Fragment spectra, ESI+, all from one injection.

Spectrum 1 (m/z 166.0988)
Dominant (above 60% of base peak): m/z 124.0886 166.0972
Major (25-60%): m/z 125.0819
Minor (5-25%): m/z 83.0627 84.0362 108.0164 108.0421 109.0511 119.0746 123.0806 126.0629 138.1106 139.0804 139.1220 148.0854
Best ion formula, uncertain: C8H12N3O+. A better scan would help confirm this. RT = 9.6 min

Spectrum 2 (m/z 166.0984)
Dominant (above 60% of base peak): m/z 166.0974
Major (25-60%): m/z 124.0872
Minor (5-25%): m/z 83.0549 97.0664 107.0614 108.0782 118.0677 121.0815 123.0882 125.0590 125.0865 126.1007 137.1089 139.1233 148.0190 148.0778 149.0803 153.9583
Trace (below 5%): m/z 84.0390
Best ion formula, uncertain: C8H12N3O+. A better scan would help confirm this. RT = 9.6 min

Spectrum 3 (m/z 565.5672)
Dominant (above 60% of base peak): m/z 282.2796 [C18H36NO+] 310.3113 [C20H40NO+] 565.5684 [C36H73N2O2+ precursor]
Major (25-60%): m/z 281.2945 [C18H37N2+] 299.3062 [C18H39N2O+] 309.3259 [C20H41N2+] 327.3367 [C20H43N2O+]
Minor (5-25%): m/z 283.2839 300.3075 311.3129 328.3416
Trace (below 5%): m/z 547.5634
Likely N-[2-(hexadecanoylamino)ethyl]octadecanamide, CCCCCCCCCCCCCCCCCC(=O)NCCNC(=O)CCCCCCCCCCCCCCC or a close isomer (C36H72N2O2, [M+H]+). Likely class: Fatty Acyls. RT = 9.6 min.
Ranked candidates for C36H72N2O2 [M+H]+: N-[2-(hexadecanoylamino)ethyl]octadecanamide, CCCCCCCCCCCCCCCCCC(=O)NCCNC(=O)CCCCCCCCCCCCCCC, p=0.73 | something else, p=0.27

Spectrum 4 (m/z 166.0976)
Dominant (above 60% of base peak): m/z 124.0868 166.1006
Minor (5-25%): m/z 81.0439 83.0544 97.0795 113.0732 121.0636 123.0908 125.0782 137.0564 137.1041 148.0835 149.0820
Mass differences fit C2H2O to 124.0868. Candidate ion formulas, none certain: C8H12N3O+ 0.70. The first would be C8H11N3O as [M+H]+. Under C8H12N3O+: assigned ions: 124.0868 C6H10N3+, 123.0908 C7H11N2+, 81.0439 C4H5N2+. RT = 9.6 min

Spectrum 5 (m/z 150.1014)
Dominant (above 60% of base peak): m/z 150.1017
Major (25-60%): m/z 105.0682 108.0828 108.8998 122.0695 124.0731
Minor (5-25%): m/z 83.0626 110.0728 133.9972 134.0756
Best ion formula, uncertain: C8H12N3+. A better scan would help confirm this. RT = 9.7 min

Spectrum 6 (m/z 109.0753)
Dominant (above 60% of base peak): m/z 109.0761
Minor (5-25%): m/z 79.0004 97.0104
Composition C6H9N2+; not identified further. A better scan would help confirm this. RT = 9.7 min

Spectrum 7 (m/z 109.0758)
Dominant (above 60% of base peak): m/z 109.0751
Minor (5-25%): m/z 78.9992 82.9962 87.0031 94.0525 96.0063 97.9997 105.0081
Best ion formula, uncertain: C6H9N2+. RT = 9.8 min

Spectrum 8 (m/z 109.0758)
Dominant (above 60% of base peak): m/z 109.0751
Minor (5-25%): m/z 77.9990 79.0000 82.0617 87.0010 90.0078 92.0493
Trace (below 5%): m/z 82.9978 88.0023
Likely formula C6H8N2 ([M+H]+, ion C6H9N2+). RT = 9.8 min

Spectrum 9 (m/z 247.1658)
Dominant (above 60% of base peak): m/z 124.0862 [C6H10N3+]
Minor (5-25%): m/z 80.9555 107.0621 121.0822 125.9152 135.0911 [C8H11N2+] 148.0881 161.1042 176.1201 178.1396 215.0558 227.2230 229.1030 230.0590 230.1136 232.1199
Trace (below 5%): m/z 159.0187 219.8889
Best ion formula, uncertain: C12H19N6+. RT = 9.9 min

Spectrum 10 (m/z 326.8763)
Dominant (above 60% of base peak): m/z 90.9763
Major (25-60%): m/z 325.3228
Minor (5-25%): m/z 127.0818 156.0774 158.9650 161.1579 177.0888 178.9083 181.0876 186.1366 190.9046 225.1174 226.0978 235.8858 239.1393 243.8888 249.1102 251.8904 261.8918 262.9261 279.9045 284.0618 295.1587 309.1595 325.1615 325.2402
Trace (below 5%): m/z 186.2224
Reads as salt cluster ion (C2H4O4Cl2F3Na3K+). A better scan would help confirm this. RT = 9.9 min

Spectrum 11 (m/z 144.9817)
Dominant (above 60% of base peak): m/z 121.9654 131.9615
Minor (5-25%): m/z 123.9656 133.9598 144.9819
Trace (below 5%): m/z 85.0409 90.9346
Reads as inorganic or metal-containing ion. RT = 9.9 min

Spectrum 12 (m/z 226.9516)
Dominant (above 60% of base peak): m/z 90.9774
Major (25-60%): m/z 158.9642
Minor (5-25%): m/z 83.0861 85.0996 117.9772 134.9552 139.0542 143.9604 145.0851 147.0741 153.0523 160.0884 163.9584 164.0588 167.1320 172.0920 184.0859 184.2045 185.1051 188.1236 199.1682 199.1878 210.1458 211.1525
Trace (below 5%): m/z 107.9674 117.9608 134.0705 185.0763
Reads as salt cluster ion (C3H3O6Na4+). A better scan would help confirm this. RT = 9.9 min

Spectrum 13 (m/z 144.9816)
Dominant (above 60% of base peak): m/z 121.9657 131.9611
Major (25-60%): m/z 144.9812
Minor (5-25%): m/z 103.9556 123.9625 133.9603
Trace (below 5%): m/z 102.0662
Reads as inorganic or metal-containing ion. RT = 9.9 min

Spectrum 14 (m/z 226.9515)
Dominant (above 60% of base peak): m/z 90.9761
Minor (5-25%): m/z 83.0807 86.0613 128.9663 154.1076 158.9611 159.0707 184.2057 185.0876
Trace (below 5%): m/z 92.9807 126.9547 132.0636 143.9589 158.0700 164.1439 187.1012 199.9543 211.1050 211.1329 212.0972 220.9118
Reads as salt cluster ion (C3H3O6Na4+). RT = 9.9 min

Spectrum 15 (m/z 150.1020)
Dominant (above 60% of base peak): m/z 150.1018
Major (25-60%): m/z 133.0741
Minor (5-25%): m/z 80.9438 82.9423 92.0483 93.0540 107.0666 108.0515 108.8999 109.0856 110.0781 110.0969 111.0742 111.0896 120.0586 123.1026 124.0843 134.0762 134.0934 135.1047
Best ion formula, uncertain: C8H12N3+. RT = 10.0 min

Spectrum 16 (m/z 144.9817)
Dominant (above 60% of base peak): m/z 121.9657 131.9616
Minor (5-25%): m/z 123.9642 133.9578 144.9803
Reads as inorganic or metal-containing ion. RT = 10.0 min

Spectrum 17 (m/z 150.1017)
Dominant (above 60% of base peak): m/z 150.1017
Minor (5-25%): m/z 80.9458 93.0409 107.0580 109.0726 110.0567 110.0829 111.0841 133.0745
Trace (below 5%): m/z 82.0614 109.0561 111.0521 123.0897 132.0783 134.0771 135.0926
Composition C8H12N3+; not identified further. A better scan would help confirm this. RT = 10.0 min

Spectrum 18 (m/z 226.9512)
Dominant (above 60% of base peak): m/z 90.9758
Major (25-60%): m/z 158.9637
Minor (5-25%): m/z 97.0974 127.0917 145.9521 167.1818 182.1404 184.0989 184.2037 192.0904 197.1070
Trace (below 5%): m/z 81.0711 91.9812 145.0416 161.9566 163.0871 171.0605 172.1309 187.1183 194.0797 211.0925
Reads as salt cluster ion (C3H3O6Na4+). A better scan would help confirm this. RT = 10.0 min

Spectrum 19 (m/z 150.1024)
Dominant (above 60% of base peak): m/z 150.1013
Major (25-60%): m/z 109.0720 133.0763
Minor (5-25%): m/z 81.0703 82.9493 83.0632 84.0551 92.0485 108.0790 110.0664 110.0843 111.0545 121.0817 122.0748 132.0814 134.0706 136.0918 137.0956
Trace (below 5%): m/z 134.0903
Composition C8H12N3+; not identified further. RT = 10.0 min

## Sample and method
Mass spectrometer: maXis
Method: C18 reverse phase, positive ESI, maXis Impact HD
Run type: blank
Dataset: HMP cultures full set
